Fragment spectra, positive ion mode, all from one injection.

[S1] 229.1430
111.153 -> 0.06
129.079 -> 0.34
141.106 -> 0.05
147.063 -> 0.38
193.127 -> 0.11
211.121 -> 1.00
Best ion formula, uncertain: C12H21O4+. A better scan would help confirm this. Much of the strong signal is not assigned to this ion. RT = 81 s

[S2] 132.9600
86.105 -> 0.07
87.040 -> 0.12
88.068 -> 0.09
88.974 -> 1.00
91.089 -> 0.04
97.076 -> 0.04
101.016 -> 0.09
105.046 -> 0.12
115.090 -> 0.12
Reads as inorganic or metal-containing ion. A better scan would help confirm this. (p = 0.78). RT = 82 s

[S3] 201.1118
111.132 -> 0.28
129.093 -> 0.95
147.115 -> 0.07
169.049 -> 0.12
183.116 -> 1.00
Best ion formula, uncertain: C10H17O4+. A better scan would help confirm this. Much of the strong signal is not assigned to this ion. RT = 82 s

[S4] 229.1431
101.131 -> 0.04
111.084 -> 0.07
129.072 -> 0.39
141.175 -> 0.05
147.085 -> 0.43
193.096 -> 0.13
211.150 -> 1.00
The ion is C12H21O4+. A better scan would help confirm this. Much of the strong signal is not assigned to this ion. RT = 83 s

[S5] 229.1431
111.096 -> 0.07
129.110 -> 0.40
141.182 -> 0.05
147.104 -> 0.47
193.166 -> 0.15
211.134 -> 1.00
Best ion formula, uncertain: C12H21O4+. A better scan would help confirm this. Much of the strong signal is not assigned to this ion. RT = 84 s

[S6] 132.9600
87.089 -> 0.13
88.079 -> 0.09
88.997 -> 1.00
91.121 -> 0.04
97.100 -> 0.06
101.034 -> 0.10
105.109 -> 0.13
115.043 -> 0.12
Reads as inorganic or metal-containing ion. A better scan would help confirm this. (p = 0.78). RT = 84 s

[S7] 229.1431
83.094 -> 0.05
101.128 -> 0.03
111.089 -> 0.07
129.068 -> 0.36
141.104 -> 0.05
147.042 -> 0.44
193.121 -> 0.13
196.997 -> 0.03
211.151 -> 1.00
Best ion formula, uncertain: C12H21O4+. A better scan would help confirm this. Much of the strong signal is not assigned to this ion. RT = 85 s

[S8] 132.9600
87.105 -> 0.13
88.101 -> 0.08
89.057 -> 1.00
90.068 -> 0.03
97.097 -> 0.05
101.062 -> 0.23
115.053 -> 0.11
Reads as inorganic or metal-containing ion. A better scan would help confirm this. (p = 0.78). RT = 85 s

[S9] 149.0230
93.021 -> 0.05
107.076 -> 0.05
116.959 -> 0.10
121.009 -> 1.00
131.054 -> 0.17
Best ion formula, uncertain: C8H5O3+. A better scan would help confirm this. Much of the strong signal is not assigned to this ion. RT = 85 s

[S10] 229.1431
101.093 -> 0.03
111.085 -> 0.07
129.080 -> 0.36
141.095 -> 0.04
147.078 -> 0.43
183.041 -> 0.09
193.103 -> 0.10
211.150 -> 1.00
Best ion formula, uncertain: C12H21O4+. A better scan would help confirm this. Much of the strong signal is not assigned to this ion. RT = 86 s

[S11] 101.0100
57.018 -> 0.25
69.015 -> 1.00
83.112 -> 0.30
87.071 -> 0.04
Reads as inorganic or metal-containing ion. A better scan would help confirm this. (p = 0.78). RT = 89 s

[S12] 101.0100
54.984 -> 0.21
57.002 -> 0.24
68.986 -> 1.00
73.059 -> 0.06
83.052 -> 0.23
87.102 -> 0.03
Reads as inorganic or metal-containing ion. A better scan would help confirm this. (p = 0.70). RT = 90 s

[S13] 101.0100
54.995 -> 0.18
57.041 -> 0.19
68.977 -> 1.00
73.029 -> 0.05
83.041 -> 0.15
Reads as inorganic or metal-containing ion. A better scan would help confirm this. (p = 0.78). RT = 90 s

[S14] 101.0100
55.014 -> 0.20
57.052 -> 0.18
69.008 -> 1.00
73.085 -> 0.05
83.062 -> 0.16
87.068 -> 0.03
Reads as inorganic or metal-containing ion. A better scan would help confirm this. (p = 0.73). RT = 91 s

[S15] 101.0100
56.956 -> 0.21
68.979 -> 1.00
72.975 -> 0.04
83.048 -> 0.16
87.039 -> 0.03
Reads as inorganic or metal-containing ion. (p = 0.80). RT = 92 s

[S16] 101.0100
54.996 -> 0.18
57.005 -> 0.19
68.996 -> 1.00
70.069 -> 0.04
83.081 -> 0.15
Reads as inorganic or metal-containing ion. A better scan would help confirm this. (p = 0.78). RT = 93 s

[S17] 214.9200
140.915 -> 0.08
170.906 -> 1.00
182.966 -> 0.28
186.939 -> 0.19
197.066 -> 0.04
Reads as inorganic or metal-containing ion. (p = 0.80). RT = 95 s

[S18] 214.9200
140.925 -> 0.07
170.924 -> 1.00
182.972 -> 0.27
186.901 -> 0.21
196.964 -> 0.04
Reads as inorganic or metal-containing ion. A better scan would help confirm this. (p = 0.78). RT = 96 s

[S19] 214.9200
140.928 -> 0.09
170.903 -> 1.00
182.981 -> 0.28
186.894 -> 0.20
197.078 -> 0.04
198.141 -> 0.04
Reads as inorganic or metal-containing ion. A better scan would help confirm this. (p = 0.78). RT = 97 s

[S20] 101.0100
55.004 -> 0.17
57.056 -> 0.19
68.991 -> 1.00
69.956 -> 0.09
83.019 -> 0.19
Reads as inorganic or metal-containing ion. A better scan would help confirm this. (p = 0.78). RT = 98 s

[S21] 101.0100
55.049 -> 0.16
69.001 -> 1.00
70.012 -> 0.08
Reads as inorganic or metal-containing ion. A better scan would help confirm this. (p = 0.78). RT = 98 s

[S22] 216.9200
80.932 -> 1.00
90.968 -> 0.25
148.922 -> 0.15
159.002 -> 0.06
Reads as inorganic or metal-containing ion. A better scan would help confirm this. (p = 0.78). RT = 104 s

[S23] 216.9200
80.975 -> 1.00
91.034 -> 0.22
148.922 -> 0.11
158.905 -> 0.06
Reads as inorganic or metal-containing ion. (p = 0.65). RT = 105 s

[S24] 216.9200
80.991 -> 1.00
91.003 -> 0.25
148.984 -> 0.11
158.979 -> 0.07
Reads as inorganic or metal-containing ion. A better scan would help confirm this. (p = 0.78). RT = 106 s

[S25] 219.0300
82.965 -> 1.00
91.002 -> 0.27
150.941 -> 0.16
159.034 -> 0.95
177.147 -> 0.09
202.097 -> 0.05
Reads as inorganic or metal-containing ion. A better scan would help confirm this. (p = 0.78). RT = 106 s

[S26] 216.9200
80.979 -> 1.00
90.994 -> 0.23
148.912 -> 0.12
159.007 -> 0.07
Reads as inorganic or metal-containing ion. (p = 0.80). RT = 107 s

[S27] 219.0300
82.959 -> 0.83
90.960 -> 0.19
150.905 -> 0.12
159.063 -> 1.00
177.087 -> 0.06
Reads as inorganic or metal-containing ion. A better scan would help confirm this. (p = 0.78). RT = 108 s

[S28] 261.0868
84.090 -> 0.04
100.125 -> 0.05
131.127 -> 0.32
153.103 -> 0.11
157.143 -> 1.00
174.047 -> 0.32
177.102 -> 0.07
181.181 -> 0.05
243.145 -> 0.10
The ion is C8H18N2NaO4S+. A better scan would help confirm this. Much of the strong signal is not assigned to this ion. RT = 108 s

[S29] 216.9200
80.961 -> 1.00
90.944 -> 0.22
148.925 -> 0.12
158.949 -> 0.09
Reads as inorganic or metal-containing ion. (p = 0.65). RT = 108 s

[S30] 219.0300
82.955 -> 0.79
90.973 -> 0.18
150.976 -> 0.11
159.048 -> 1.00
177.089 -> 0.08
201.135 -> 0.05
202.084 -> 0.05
Reads as inorganic or metal-containing ion. A better scan would help confirm this. (p = 0.78). RT = 109 s

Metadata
Organism: Homo sapiens
Acquired on: LTQ Orbitrap Velos (Thermo Scientific)
This injection: material: maternal plasma
Project: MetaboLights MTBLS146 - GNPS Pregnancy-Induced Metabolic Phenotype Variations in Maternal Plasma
Keywords: Homo sapiens
Accession: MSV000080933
